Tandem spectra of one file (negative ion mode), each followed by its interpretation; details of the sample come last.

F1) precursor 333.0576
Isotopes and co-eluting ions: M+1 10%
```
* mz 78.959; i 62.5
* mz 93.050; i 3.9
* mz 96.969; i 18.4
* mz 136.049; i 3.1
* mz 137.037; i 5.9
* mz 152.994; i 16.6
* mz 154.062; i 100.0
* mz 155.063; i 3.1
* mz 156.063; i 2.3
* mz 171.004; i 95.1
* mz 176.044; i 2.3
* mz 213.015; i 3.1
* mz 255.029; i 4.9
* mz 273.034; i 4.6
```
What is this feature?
Mass differences fit C6H10O5 to 171.004, C6H12O6 to 152.994. Candidate ion formulas, none certain: C10H14N4O7P- 0.19. Eluted at 6.4 min.

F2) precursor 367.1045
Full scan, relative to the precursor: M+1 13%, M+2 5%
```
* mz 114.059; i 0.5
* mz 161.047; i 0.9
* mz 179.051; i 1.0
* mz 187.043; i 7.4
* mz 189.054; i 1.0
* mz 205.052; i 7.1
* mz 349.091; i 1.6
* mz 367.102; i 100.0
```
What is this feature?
Mass differences fit C6H10O5 to 205.052. Candidate ion formulas, none certain: C18H15N4O5- 0.57. The first would be C18H16N4O5 as [M-H]-. If C18H15N4O5-: assigned ions: 349.091 C18H13N4O4-, 179.051 C13H7O-, 161.047 C7H5N4O-. Eluted at 6.4 min.

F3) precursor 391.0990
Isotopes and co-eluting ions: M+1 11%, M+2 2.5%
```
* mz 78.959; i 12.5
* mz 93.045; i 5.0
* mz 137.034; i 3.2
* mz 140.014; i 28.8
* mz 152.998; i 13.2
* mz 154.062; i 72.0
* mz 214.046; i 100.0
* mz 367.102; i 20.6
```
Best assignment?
Candidate ion formulas, none certain: C13H20N4O8P- 0.13. Eluted at 6.4 min.

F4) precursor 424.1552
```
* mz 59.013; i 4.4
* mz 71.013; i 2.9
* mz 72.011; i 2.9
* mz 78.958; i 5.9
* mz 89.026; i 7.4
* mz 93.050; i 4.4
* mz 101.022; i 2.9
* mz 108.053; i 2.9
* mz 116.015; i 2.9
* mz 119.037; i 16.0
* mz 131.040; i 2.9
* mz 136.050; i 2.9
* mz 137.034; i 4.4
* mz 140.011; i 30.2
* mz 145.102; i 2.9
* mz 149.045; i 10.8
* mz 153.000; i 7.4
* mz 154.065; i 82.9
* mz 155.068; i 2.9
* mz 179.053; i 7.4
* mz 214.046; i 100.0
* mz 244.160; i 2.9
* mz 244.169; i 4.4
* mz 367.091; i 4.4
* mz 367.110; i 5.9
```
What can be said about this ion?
Candidate ion formulas, none certain: C19H26N3O6S- 0.30. Eluted at 6.4 min.

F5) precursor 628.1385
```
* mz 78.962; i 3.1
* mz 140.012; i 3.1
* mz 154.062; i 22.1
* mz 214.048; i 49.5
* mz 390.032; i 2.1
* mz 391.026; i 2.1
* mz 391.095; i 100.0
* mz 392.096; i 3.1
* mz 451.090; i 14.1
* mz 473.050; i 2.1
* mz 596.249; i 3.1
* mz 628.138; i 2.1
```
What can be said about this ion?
Candidate ion formulas, none certain: C21H31N3O17P- 0.09. Eluted at 6.4 min.

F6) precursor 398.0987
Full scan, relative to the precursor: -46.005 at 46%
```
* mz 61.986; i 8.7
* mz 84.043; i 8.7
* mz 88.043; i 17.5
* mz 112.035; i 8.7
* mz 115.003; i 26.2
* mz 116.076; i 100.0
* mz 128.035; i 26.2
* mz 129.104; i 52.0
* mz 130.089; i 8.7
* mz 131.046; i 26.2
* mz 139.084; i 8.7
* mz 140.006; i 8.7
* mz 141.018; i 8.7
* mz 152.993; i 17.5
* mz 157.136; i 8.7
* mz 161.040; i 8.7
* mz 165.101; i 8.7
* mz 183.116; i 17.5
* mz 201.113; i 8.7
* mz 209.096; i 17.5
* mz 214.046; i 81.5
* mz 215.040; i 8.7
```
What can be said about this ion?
Low-mass fragments fit 157.136 C8H17N2O-, 115.003 C4H3O4-. Eluted at 6.4 min.

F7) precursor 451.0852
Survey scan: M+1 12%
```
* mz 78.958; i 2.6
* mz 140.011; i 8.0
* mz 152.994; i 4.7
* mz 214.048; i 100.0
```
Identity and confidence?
Tentative composition C10H26N2NaO12P2-. This ion alone may not settle the call. (p = 0.73). Eluted at 6.4 min.

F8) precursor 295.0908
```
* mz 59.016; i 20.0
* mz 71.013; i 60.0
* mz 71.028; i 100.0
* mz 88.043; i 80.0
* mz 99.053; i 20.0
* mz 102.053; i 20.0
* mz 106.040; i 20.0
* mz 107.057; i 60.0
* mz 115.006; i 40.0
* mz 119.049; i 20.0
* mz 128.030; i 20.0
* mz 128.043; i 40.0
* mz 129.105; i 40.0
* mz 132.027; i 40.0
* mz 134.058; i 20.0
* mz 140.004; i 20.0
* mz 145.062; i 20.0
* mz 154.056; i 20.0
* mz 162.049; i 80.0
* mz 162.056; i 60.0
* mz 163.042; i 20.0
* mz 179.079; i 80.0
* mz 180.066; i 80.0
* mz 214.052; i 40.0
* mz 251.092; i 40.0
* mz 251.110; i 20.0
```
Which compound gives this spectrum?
Tentative composition C13H15N2O6-. This scan alone may not settle the call. Eluted at 6.4 min.

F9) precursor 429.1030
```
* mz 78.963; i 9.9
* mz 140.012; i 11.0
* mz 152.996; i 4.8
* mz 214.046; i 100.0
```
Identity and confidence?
[2M-H]- of C5H14NO6P, probably glycerol-3-phosphoethanolamine, NCCOP(=O)(O)OCC(O)CO. Likely class: Glycerophospholipids. This ion alone may not settle the call. (p = 0.70). Eluted at 6.4 min.
Assigned peaks: 152.996 = C3H6O5P- glycerophosphate minus water; 140.012 = C2H7NO4P- phosphoethanolamine

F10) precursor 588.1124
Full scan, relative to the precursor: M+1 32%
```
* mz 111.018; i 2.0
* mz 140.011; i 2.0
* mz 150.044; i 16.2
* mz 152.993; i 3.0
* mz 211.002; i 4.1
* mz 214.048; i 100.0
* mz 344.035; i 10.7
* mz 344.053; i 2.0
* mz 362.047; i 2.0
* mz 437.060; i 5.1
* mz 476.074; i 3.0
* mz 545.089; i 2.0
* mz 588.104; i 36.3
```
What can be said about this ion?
C19H23N7O13P-; most likely C19H24N7O13P as [M-H]-. No structure assigned. This scan alone may not settle the call. (p = 0.84). Eluted at 6.4 min.
Ranked candidates for C19H24N7O13P [M-H]-: Nc1nc2c(ncn2C2OC(CO)C(OP(=O)(O)OCC3OC(n4ccc(=O)[nH]c4=O)C(O)C3O)C2O)c(=O)[nH]1 17%; Nc1nc2c(ncn2C2OC(COP(=O)(O)OC3C(CO)OC(n4ccc(=O)[nH]c4=O)C3O)C(O)C2O)c(=O)[nH]1 13%; N=c1nc(O)c2ncn(C3OC(COP(=O)(O)OC4C(O)C(CO)OC4n4ccc(O)nc4=O)C(O)C3O)c2[nH]1 13%; something else 57%

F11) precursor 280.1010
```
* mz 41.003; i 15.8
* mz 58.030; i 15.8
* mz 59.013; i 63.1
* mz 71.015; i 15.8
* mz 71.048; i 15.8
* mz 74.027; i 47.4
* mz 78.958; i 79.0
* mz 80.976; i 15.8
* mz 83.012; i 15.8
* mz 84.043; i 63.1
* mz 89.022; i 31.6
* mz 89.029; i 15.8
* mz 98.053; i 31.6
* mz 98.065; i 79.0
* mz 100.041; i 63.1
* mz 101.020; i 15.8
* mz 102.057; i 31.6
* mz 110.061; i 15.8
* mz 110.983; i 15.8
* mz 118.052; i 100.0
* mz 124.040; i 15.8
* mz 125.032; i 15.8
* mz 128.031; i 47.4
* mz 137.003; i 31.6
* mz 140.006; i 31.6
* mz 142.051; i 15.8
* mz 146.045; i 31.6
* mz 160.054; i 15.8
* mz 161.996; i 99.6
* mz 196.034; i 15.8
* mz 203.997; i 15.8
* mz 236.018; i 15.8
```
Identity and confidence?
Low-mass fragments fit 142.051 C6H8NO3-, 102.057 C4H8NO2-, 100.041 C4H6NO2-, 71.015 C3H3O2-, 59.013 C2H3O2-, 58.030 C2H4NO-, 41.003 C2HO-. Eluted at 6.4 min.

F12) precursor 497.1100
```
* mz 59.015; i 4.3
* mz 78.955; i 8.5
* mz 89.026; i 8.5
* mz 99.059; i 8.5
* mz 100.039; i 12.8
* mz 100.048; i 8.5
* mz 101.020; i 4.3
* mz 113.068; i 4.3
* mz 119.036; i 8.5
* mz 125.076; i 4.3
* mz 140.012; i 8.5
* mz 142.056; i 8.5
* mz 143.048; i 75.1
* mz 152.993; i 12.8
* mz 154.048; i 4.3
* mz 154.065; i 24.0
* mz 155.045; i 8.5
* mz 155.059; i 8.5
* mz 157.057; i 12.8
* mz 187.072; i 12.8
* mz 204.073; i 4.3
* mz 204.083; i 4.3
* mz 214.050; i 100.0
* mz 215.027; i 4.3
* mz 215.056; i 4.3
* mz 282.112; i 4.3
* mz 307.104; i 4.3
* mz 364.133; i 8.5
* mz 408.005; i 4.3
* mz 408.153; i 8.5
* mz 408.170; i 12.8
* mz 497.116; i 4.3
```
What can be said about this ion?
Tentative composition C16H20F3N6O7S-. This ion alone may not settle the call. (p = 0.54). Eluted at 6.4 min.
Assigned peaks: 364.133 = C14H20F2N3O6- (C2FN3OS lost); 101.020 = C5H3F2-; 100.039 = C2H5F3N-; 59.015 = C2H3O2-

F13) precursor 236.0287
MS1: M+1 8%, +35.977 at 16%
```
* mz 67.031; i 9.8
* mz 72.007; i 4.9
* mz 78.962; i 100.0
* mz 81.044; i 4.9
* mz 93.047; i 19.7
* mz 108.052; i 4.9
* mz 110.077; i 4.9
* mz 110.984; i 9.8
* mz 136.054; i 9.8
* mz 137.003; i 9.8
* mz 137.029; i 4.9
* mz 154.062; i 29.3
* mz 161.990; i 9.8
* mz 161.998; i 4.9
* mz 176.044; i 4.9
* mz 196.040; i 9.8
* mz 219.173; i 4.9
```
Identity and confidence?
Tentative composition C5H12NNaO6P-. This ion alone may not settle the call. Much of the strong signal is not assigned to this ion. Eluted at 6.4 min.

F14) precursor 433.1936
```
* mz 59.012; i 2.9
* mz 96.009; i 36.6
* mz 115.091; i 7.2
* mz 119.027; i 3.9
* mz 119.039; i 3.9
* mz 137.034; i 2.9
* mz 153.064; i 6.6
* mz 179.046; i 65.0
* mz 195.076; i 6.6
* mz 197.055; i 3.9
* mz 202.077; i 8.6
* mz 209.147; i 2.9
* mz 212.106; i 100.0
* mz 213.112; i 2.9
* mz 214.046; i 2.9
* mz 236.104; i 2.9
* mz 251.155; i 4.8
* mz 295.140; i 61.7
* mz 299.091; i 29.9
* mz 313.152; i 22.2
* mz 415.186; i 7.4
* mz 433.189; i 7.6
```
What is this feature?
Tentative composition C17H29N4O9-. (p = 0.61). Eluted at 6.5 min.
Ranked candidates for C17H30N4O9 [M-H]-: CC(=O)NC1C(NC(=O)CC(NC(=O)C(N)C(C)C)C(=O)O)OC(CO)C(O)C1O (in silico) 16%; something else 84%
Assigned peaks: 433.189 = C17H29N4O9- (precursor); 415.186 = C17H27N4O8- (H2O lost); 179.046 = C8H7N2O3-; 96.009 = C4H2NO2-

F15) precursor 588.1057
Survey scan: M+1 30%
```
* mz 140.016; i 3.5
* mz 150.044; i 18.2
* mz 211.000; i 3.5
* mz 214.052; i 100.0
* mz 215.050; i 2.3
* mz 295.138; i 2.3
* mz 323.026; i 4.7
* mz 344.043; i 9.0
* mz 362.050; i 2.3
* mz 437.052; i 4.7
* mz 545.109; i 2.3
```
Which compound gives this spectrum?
C19H23N7O13P-; most likely C19H24N7O13P as [M-H]-. No structure assigned. This scan alone may not settle the call. (p = 0.84). Eluted at 6.5 min.
Ranked candidates for C19H24N7O13P [M-H]-: Nc1nc2c(ncn2C2OC(CO)C(OP(=O)(O)OCC3OC(n4ccc(=O)[nH]c4=O)C(O)C3O)C2O)c(=O)[nH]1 17%; Nc1nc2c(ncn2C2OC(COP(=O)(O)OC3C(CO)OC(n4ccc(=O)[nH]c4=O)C3O)C(O)C2O)c(=O)[nH]1 13%; N=c1nc(O)c2ncn(C3OC(COP(=O)(O)OC4C(O)C(CO)OC4n4ccc(O)nc4=O)C(O)C3O)c2[nH]1 13%; something else 57%

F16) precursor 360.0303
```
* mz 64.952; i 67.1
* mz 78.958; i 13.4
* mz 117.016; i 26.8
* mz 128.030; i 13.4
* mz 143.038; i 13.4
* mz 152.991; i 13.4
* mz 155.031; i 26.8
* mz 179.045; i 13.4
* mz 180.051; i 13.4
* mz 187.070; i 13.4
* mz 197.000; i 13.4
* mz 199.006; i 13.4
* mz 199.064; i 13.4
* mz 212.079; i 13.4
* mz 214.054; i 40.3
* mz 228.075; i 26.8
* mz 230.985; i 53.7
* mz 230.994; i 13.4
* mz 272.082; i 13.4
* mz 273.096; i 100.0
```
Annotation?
C10H15N3NaO6S2-; most likely C10H17N3O6S2 as [M+Na-2H]-. No structure assigned. This ion alone may not settle the call. (p = 0.88) The spectrum may be mixed. Eluted at 6.5 min.
Assigned peaks: 230.994 = C6H8NaO6S- (C4H7N3S lost); 214.054 = C9H12NO3S- (CH3N2NaO3S lost); 199.006 = C8H7O4S- (C2H8N3NaO2S lost); 197.000 = C5H6N2NaO3S- (C5H9NO3S lost); 187.070 = C5H12N2NaO4- (C5H3NO2S2 lost); 179.045 = C8H7N2O3- (C2H8NNaO3S2 lost); 152.991 = C3H2N2NaO4-; 117.016 = C2H6NaO4-; 64.952 = HS2-

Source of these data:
Sample origin: Homo sapiens
Instrument: ABI Sciex 6600 TripleTOF
Study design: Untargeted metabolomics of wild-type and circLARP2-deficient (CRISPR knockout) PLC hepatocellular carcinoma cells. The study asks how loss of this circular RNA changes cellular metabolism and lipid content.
Sample metadata: genotype: wild type; material: Cultured cells; strain: PLC/PRF/5 (PLC) hepatocellular carcinoma cell line; chromatography: HILIC; ACQUITY UPLC BEH Amide (100 x 2.1mm,1.7um)
Title: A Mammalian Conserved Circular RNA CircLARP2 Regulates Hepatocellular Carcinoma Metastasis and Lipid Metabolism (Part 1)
